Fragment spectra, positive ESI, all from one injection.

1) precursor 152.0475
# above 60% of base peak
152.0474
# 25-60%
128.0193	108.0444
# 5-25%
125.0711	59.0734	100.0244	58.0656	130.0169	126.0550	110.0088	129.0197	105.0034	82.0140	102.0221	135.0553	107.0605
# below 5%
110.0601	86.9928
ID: Tentative composition C6H11KNO+. Another ion of the same compound would help confirm this. Some main peaks are unassigned, so the spectrum may be mixed. tR 269 s.

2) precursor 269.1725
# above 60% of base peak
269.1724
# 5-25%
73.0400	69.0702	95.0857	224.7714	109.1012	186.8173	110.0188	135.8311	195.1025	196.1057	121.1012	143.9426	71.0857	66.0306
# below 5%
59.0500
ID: Ion formula C13H26NaO4+; adduct and structure open. Another ion of the same compound would help confirm this. tR 268 s.

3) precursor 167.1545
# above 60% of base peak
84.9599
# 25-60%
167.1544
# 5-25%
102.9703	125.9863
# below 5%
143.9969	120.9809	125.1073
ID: Tentative composition C10H19N2+. The call may need more than this one scan. Some main peaks are unassigned, so the spectrum may be mixed. tR 267 s.

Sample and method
Species: Homo sapiens
Instrument: Q Exactive
Sample metadata: material: human milk
Tags: Human milk, Breastmilk
Repository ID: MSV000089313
